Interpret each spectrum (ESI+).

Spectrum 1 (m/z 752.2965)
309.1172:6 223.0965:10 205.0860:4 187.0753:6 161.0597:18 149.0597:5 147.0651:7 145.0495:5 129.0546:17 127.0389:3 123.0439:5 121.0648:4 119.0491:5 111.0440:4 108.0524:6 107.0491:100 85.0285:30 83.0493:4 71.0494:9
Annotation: By mass alone: 85.0285 C4H5O2+. Formula candidates: C32H50NO19+, score 0.39. Elutes at 2.0 min.

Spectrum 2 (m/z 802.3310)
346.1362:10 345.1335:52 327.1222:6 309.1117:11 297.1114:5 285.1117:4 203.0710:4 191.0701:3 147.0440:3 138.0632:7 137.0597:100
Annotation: Best ion formula, uncertain: C40H52NO16+. Confidence 0.65. Elutes at 2.1 min.
Assigned peaks: 345.1335 C19H21O6+; 327.1222 C19H19O5+; 309.1117 C19H17O4+; 297.1114 C18H17O4+; 137.0597 C8H9O2+
Ranked candidates for C40H48O16 [M+NH4]+: COc1cc(C(O)C(CO)Oc2ccc(C(O)C(CO)Oc3ccc(C4Oc5c(OC)cc(C(O)C(O)CO)cc5C4CO)cc3OC)cc2OC)ccc1O (in silico) 0.16; other 0.84

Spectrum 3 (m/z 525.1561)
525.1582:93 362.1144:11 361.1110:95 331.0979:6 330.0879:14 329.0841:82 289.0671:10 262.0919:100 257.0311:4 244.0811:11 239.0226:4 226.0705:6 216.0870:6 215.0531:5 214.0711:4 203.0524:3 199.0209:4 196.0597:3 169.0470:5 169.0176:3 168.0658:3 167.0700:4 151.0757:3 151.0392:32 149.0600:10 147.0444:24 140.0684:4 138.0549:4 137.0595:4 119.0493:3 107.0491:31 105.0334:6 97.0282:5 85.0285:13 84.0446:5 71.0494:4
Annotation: C22H30NaO13+; most likely C22H30O13 as [M+Na]+. No structure assigned. A better scan would help confirm this. Confidence 0.80. Elutes at 2.2 min.
Assigned peaks: 525.1582 C22H30NaO13+ (precursor); 331.0979 C12H20NaO9+; 329.0841 C12H18NaO9+; 289.0671 C13H14NaO6+; 215.0531 C7H12NaO6+; 199.0209 C6H8NaO6+; 169.0470 C6H10NaO4+; 167.0700 C9H11O3+; 151.0392 C8H7O3+; 149.0600 C9H9O2+; 137.0595 C8H9O2+; 107.0491 C7H7O+; 105.0334 C7H5O+; 97.0282 C5H5O2+; 85.0285 C4H5O2+
Ranked candidates for C22H30O13 [M+Na]+: Clemomandshuricoside B, COc1cc(C=CC(=O)OC2OC(COC3OC(C)C(O)C(O)C3O)C(O)C(O)C2O)ccc1O 0.08; COc1cc(C=CC(=O)O)ccc1OC1OC(COC2OC(C)C(O)C(O)C2O)C(O)C(O)C1O (in silico) 0.03; other 0.89

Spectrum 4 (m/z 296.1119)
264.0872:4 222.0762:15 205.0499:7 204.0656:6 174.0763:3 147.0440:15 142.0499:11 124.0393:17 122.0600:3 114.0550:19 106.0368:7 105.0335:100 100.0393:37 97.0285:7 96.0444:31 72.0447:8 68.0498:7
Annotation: C14H18NO6+; most likely C14H17NO6 as [M+H]+. No structure assigned. Class: Benzene and substituted derivatives. Confidence 0.86. Elutes at 2.2 min.
Assigned peaks: 222.0762 C11H12NO4+ (C3H6O2 lost); 205.0499 C11H9O4+ (C3H9NO2 lost); 204.0656 C11H10NO3+ (C3H8O3 lost); 142.0499 C6H8NO3+; 124.0393 C6H6NO2+; 114.0550 C5H8NO2+; 105.0335 C7H5O+; 100.0393 C4H6NO2+; 97.0285 C5H5O2+; 96.0444 C5H6NO+; 72.0447 C3H6NO+; 68.0498 C4H6N+

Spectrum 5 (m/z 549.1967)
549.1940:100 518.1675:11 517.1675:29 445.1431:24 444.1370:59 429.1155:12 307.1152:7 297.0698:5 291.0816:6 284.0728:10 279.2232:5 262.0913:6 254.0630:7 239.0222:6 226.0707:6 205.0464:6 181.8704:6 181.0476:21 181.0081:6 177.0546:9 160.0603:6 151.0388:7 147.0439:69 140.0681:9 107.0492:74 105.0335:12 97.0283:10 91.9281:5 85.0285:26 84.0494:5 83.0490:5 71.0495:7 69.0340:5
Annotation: Best ion formula, uncertain: C27H33O12+. Confidence 0.83. Elutes at 2.2 min.
Assigned peaks: 549.1940 C27H33O12+ (precursor); 517.1675 C26H29O11+ (CH4O lost); 429.1155 C22H21O9+; 177.0546 C10H9O3+; 151.0388 C8H7O3+; 107.0492 C7H7O+; 105.0335 C7H5O+; 97.0283 C5H5O2+; 85.0285 C4H5O2+; 83.0490 C5H7O+; 71.0495 C4H7O+; 69.0340 C4H5O+

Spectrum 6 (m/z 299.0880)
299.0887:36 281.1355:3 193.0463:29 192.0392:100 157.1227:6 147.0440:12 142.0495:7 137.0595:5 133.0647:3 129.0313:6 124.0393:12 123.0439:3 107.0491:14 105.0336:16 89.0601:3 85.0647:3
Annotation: Best ion formula, uncertain: C15H16NaO5+. Confidence 0.57. Elutes at 2.2 min.
Assigned peaks: 299.0887 C15H16NaO5+ (precursor); 193.0463 C8H10NaO4+; 192.0392 C8H9NaO4+•; 137.0595 C8H9O2+; 129.0313 C7H6NaO+; 107.0491 C7H7O+; 105.0336 C7H5O+

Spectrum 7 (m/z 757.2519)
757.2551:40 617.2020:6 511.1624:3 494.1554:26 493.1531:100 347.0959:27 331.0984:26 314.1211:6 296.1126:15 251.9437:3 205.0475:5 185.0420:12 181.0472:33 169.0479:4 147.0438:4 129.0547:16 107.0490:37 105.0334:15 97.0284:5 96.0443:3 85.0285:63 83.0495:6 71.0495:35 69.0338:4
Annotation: Best ion formula, uncertain: C34H45O19+. Confidence 0.57. Elutes at 2.0 min.
Assigned peaks: 757.2551 C34H45O19+ (precursor); 493.1531 C20H29O14+; 347.0959 C14H19O10+; 331.0984 C21H15O4+; 129.0547 C6H9O3+; 107.0490 C7H7O+; 105.0334 C7H5O+; 97.0284 C5H5O2+; 85.0285 C4H5O2+; 83.0495 C5H7O+; 71.0495 C4H7O+

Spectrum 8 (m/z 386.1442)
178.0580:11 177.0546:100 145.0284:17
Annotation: [M+NH4]+ of C17H20O9; a weak lead is 3-O-Feruloylquinic acid, COc1cc(C=CC(=O)OC2CC(O)(C(=O)O)CC(O)C2O)ccc1O or something close to it. Class: Cinnamic acids and derivatives. Confidence 0.63. Elutes at 2.1 min.
Assigned peaks: 177.0546 C10H9O3+; 145.0284 C9H5O2+
Ranked candidates for C17H20O9 [M+NH4]+: 3-O-Feruloylquinic acid, COc1cc(C=CC(=O)OC2CC(O)(C(=O)O)CC(O)C2O)ccc1O 0.38; 4-Feruloylquinic acid, COc1cc(C=CC(=O)OC2C(O)CC(O)(C(=O)O)CC2O)ccc1O 0.16; COc1cc(C=CC(=O)OC2CC(O)(OC=O)CC(O)C2O)ccc1O 0.05; Methyl chlorogenate, COC(=O)C1(O)CC(O)C(O)C(OC(=O)C=Cc2ccc(O)c(O)c2)C1 0.05; COC(=O)C1OCC(OC(=O)C=Cc2ccc(O)c(OC)c2)C(O)C1O 0.05; other 0.31

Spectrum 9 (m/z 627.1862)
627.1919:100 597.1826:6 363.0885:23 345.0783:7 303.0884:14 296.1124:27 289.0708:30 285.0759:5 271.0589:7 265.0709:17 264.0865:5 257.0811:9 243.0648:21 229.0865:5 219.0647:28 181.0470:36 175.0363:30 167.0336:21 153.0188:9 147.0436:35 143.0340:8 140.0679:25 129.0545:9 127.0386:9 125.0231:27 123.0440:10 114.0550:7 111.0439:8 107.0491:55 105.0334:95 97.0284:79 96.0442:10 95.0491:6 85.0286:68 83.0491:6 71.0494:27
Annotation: By mass alone: 114.0550 C5H8NO2+, 85.0286 C4H5O2+. Elutes at 2.0 min.

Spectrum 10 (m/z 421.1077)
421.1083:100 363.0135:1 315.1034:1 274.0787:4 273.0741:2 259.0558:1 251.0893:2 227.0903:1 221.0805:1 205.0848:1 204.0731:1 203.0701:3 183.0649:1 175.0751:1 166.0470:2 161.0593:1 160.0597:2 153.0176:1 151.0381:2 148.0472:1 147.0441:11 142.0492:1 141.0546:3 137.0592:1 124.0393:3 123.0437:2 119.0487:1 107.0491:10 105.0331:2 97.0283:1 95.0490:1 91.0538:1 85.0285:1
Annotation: By mass alone: 142.0492 C6H8NO3+, 91.0538 C7H7+, 85.0285 C4H5O2+. Elutes at 2.2 min.

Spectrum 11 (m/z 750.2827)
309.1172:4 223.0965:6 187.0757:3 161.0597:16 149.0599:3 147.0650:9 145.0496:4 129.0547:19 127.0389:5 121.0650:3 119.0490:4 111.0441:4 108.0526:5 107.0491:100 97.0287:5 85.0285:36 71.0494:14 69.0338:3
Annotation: By mass alone: 85.0285 C4H5O2+. Formula candidates: C32H48NO19+, score 0.40. Elutes at 2.1 min.

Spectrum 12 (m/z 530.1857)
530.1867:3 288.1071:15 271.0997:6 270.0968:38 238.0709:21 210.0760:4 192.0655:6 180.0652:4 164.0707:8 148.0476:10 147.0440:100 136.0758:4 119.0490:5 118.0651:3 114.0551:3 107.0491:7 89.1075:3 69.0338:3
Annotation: Best ion formula, uncertain: C23H32NO13+. Confidence 0.83. Elutes at 2.2 min.
Assigned peaks: 530.1867 C23H32NO13+ (precursor); 288.1071 C12H18NO7+; 270.0968 C12H16NO6+; 238.0709 C11H12NO5+; 210.0760 C10H12NO4+; 192.0655 C10H10NO3+; 164.0707 C9H10NO2+; 136.0758 C8H10NO+; 119.0490 C8H7O+; 107.0491 C7H7O+

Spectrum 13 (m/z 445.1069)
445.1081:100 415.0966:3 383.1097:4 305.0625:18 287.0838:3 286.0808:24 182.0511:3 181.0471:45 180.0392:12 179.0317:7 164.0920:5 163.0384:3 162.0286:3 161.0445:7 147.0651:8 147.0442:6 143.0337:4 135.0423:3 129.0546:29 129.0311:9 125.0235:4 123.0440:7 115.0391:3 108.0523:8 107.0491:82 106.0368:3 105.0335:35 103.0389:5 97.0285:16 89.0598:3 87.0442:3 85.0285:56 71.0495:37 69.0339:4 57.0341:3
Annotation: By mass alone: 103.0389 C4H7O3+, 85.0285 C4H5O2+. Elutes at 2.1 min.

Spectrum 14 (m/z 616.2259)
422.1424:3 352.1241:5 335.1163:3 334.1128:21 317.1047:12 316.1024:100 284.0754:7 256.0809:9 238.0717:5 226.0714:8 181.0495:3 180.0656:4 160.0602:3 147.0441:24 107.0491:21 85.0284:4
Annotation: Formula candidates: C27H38NO15+, score 0.24. Elutes at 2.2 min.

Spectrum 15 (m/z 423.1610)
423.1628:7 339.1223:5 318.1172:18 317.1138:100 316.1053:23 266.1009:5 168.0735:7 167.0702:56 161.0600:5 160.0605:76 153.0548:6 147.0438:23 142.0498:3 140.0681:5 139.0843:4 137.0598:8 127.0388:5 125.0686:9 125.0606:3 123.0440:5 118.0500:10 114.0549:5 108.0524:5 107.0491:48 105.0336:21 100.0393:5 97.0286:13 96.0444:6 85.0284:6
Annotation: By mass alone: 118.0500 C4H8NO3+, 114.0549 C5H8NO2+, 85.0284 C4H5O2+. Elutes at 2.1 min.

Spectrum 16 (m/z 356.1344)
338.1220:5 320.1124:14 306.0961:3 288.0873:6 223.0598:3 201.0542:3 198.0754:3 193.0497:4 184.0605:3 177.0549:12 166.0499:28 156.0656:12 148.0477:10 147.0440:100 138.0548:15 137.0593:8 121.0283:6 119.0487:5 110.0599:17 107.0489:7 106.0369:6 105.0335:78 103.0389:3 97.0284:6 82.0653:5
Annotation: Best ion formula, uncertain: C16H22NO8+. Confidence 0.68. Elutes at 2.2 min.
Assigned peaks: 338.1220 C16H20NO7+ (H2O lost); 320.1124 C16H18NO6+ (2 H2O lost); 288.0873 C15H14NO5+ (CH8O3 lost); 193.0497 C10H9O4+; 177.0549 C10H9O3+; 166.0499 C8H8NO3+; 156.0656 C7H10NO3+; 138.0548 C7H8NO2+; 137.0593 C8H9O2+; 121.0283 C7H5O2+; 119.0487 C8H7O+; 110.0599 C6H8NO+; 107.0489 C7H7O+; 105.0335 C7H5O+; 97.0284 C5H5O2+; 82.0653 C5H8N+

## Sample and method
Organism: Mus musculus
Acquired on: Q Exactive
Preparation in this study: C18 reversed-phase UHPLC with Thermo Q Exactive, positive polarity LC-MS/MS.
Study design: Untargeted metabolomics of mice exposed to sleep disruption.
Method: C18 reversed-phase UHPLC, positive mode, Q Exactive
Strain: C57BL/6N
Treatment: sleep disruption (group not specified)
Project: ONR MouseStudy
